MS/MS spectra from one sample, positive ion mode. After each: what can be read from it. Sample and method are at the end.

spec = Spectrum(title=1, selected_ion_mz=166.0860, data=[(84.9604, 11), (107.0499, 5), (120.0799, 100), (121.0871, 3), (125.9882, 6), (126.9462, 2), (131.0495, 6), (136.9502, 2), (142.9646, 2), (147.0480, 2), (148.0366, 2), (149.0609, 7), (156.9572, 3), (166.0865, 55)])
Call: [M+H]+ of C9H11NO2, probably Phenylalanine, NC(Cc1ccccc1)C(=O)O. A better scan would help confirm this. RT = 0.8 min.
Chance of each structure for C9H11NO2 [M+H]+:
  75% Phenylalanine, NC(Cc1ccccc1)C(=O)O
  25% other
Peak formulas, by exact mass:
  107.0499 = C7H7O+ (loss of C2H5NO)
  120.0799 = C8H10N+ phenylalanine immonium
  131.0495 = C9H7O+ (loss of H2O + NH3)
  166.0865 = precursor

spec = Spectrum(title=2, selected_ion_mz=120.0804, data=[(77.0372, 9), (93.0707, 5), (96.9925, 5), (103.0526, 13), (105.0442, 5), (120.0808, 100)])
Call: The ion is C8H10N+. RT = 0.9 min

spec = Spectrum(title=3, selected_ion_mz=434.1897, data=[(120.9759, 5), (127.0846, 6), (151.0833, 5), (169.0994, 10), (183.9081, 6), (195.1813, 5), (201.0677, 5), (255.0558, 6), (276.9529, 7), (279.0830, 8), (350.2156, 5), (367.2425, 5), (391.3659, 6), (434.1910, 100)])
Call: Tentative composition C25H28N3O2S+. A better scan would help confirm this. RT = 1.1 min

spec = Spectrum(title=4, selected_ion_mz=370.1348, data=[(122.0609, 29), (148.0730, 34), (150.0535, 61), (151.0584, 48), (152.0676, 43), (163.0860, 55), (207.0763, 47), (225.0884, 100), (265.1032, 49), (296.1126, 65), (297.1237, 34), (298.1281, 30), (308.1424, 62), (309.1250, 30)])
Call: No formula scored well. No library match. RT = 1.2 min

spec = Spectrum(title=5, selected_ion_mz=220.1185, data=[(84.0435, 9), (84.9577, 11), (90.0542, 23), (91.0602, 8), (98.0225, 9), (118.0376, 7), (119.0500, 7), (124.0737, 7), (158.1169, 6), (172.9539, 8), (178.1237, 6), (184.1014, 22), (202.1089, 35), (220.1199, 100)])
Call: Mass differences fit H2O to 202.1089. Fragments with one fitting formula: 90.0542 C3H8NO2+, 84.0435 C4H6NO+. Often a marker: 84.0435 (glutamate or glutamine fragment); isomers are possible. No formula scored well. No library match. RT = 1.3 min

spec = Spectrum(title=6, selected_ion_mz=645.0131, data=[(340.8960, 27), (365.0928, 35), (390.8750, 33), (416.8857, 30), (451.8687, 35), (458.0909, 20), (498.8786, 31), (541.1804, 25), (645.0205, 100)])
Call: Reads as inorganic or metal-containing ion. RT = 1.8 min

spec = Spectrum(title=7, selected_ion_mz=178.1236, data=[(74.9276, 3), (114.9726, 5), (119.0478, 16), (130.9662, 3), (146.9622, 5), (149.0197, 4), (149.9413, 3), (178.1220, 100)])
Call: The ion is C11H16NO+. A better scan would help confirm this. RT = 1.8 min

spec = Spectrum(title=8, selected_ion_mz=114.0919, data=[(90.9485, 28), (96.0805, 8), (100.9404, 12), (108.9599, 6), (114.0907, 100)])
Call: The ion is C6H12NO+. A better scan would help confirm this. RT = 2.0 min

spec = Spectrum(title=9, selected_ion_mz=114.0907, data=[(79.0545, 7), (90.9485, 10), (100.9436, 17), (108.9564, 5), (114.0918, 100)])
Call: The ion is C6H12NO+. A better scan would help confirm this. RT = 2.0 min

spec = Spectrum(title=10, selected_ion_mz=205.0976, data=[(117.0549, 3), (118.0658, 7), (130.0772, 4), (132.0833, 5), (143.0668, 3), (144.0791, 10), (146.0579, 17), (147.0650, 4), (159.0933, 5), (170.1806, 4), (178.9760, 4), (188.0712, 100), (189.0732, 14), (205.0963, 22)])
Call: [M+H]+ of C11H12N2O2, probably Tryptophan, NC(Cc1c[nH]c2ccccc12)C(=O)O. Class: Indoles and derivatives. A better scan would help confirm this. RT = 2.0 min.
Chance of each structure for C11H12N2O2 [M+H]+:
  87% Tryptophan, NC(Cc1c[nH]c2ccccc12)C(=O)O
  13% other
Peak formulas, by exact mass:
  118.0658 = C8H8N+ (loss of C3H5NO2)
  188.0712 = C11H10NO2+ (loss of NH3)
  205.0963 = precursor

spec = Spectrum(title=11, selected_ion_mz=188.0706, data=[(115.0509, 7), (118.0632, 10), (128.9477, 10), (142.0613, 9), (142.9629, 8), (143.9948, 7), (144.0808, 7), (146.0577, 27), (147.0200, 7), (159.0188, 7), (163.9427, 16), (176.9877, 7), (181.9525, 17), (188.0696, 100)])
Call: The ion is C11H10NO2+. RT = 2.0 min

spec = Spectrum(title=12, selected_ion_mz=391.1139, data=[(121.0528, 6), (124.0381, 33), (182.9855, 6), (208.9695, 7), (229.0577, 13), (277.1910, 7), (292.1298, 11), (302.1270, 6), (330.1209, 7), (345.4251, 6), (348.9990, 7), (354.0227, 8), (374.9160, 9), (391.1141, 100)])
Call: Tentative composition C18H19N2O8+. A better scan would help confirm this. RT = 2.2 min

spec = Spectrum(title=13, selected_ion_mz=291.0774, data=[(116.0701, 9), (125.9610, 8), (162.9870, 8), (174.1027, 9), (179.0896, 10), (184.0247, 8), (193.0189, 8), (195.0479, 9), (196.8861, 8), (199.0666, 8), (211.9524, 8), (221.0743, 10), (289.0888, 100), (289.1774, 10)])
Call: No formula scored well. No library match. RT = 2.2 min

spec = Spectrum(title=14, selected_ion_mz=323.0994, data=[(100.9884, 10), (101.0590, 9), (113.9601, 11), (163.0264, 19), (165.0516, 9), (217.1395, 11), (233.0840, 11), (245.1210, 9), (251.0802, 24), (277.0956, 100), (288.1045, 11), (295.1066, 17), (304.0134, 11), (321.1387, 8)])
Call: Tentative composition C16H16N2NaO4+. A better scan would help confirm this. RT = 2.2 min.
Chance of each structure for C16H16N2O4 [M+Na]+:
  14% Phenmedipham, COC(=O)Nc1cccc(OC(=O)Nc2cccc(C)c2)c1
  86% other
Peak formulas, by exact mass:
  101.0590 = C5H9O2+
  165.0516 = C7H10NaO3+ (loss of C9H6N2O)
  233.0840 = C16H11NO+•
  277.0956 = C15H14N2NaO2+ (loss of CH2O2)
  295.1066 = C15H16N2NaO3+ (loss of CO)

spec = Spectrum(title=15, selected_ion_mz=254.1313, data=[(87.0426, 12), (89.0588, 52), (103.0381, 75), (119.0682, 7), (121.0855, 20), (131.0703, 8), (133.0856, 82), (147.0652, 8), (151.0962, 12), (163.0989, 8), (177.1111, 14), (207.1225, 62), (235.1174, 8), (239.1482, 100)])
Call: Likely magnesium adduct ion: MgC8H21N3O3Na+. RT = 2.2 min

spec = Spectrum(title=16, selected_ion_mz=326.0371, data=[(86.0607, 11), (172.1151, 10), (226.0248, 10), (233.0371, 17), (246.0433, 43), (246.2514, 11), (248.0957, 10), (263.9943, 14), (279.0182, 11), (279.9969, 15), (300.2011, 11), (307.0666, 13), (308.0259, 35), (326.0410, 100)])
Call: Mass differences fit H2O to 308.0259. Fragments with one fitting formula: 86.0607 C4H8NO+. No formula scored well. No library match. RT = 2.3 min

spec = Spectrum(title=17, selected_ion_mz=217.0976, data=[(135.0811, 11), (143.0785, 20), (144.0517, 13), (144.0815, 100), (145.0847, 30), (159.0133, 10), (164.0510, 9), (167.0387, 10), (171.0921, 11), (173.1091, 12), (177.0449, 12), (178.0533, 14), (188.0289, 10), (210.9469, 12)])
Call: Mass differences fit CH2O2 to 171.0921. Fragments with one fitting formula: 144.0815 C10H10N+, 135.0811 C9H11O+. Candidate ion formulas, none certain: C12H13N2O2+ (score 0.33, explains 24%); C9H14FN2O3+ (score 0.10, explains 53%). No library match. RT = 2.3 min

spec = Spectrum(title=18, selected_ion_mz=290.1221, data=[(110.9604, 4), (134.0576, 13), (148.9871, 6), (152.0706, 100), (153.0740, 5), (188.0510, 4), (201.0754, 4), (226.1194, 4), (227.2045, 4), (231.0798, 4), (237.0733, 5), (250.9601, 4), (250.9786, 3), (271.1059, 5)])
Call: Fragments with one fitting formula: 152.0706 C8H10NO2+. Candidate ion formulas, none certain: C12H20NO7+ (score 0.18, explains 44%). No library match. RT = 2.3 min

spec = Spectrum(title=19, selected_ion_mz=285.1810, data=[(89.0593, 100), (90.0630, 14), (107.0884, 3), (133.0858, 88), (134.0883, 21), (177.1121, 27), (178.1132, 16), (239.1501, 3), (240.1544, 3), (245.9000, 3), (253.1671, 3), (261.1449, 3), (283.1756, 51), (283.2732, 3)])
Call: Fragments with one fitting formula: 89.0593 C4H9O2+. Often a marker: 89.0593 (polyethylene glycol unit); isomers are possible. No formula scored well. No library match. RT = 2.4 min

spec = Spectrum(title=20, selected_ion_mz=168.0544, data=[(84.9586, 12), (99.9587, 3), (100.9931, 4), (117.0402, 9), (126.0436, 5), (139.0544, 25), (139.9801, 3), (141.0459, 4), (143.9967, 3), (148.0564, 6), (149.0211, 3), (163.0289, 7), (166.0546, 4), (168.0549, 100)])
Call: Mass differences fit C2H2O to 126.0436. No formula scored well. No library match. RT = 2.4 min

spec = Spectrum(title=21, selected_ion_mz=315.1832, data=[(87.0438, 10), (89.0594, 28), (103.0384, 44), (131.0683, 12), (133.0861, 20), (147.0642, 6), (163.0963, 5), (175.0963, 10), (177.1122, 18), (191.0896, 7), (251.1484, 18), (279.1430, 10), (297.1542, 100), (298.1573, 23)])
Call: Likely magnesium adduct ion: MgC15H31O3S+. RT = 2.4 min

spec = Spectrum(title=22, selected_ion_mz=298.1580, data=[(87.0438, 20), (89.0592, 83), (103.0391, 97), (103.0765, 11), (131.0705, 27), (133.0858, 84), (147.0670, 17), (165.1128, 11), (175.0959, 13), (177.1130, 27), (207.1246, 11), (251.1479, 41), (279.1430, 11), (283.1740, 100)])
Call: Fragments with one fitting formula: 89.0592 C4H9O2+, 87.0438 C4H7O2+. Often a marker: 89.0592 (polyethylene glycol unit); isomers are possible. No formula scored well. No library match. RT = 2.4 min

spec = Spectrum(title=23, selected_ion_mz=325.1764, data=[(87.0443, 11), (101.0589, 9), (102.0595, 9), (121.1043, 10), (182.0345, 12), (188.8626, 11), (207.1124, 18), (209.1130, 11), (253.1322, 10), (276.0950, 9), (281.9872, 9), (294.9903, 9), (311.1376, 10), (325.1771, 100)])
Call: Tentative composition C16H25N2O5+. A better scan would help confirm this. RT = 2.4 min

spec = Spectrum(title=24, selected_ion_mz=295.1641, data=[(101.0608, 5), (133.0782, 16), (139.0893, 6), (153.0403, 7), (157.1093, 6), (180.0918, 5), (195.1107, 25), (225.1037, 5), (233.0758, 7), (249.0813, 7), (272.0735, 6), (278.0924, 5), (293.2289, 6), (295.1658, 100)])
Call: The ion is C15H23N2O4+. A better scan would help confirm this. RT = 2.5 min

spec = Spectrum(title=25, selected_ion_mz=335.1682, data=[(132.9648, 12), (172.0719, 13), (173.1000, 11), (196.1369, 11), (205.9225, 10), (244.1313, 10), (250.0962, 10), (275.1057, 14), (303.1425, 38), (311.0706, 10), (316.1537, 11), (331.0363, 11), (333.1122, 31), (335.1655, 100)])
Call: Mass differences fit CH4O to 303.1425. No formula scored well. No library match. RT = 2.5 min

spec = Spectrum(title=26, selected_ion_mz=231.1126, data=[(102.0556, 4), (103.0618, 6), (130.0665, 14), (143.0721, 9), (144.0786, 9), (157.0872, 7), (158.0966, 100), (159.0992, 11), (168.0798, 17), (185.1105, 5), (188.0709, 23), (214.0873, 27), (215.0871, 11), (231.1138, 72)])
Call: [M+H]+ of C13H14N2O2, probably Tetrahydroharman-3-carboxylic acid, CC1NC(C(=O)O)Cc2c1[nH]c1ccccc21. Class: Harmala alkaloids. A better scan would help confirm this. RT = 2.5 min.
Chance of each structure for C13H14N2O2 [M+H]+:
  80% Tetrahydroharman-3-carboxylic acid, CC1NC(C(=O)O)Cc2c1[nH]c1ccccc21
  20% other
Peak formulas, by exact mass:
  102.0556 = C4H8NO2+ (loss of C9H7N)
  158.0966 = C11H12N+ (loss of C2H3NO2)
  168.0798 = C12H10N+ (loss of CH5NO2)
  188.0709 = C11H10NO2+ (loss of C2H5N)
  231.1138 = precursor

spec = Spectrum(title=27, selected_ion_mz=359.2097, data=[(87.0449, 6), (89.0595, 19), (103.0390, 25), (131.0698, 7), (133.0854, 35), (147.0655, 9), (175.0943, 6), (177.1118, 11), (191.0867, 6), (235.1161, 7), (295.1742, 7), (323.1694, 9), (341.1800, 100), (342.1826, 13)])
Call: Likely magnesium adduct ion: MgC17H35O4S+. RT = 2.6 min

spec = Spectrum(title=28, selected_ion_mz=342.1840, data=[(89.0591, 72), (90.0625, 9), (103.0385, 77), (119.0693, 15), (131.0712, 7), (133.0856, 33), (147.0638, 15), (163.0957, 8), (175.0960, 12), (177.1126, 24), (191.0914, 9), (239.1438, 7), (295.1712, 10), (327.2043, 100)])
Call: Likely magnesium adduct ion: MgC18H28N3S+. RT = 2.6 min

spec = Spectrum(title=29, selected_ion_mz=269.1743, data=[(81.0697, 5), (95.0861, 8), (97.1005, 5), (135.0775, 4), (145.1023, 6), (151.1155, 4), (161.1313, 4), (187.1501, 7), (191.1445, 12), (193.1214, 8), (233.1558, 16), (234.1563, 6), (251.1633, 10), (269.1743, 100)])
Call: The ion is C15H25O4+. RT = 2.6 min

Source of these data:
Organism or sample type: Homo sapiens
Instrument: maXis impact HD
Sample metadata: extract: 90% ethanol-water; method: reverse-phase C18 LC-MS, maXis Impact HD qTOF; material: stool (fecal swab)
Dataset: American Gut Phase 1 - Metabolomics
Repository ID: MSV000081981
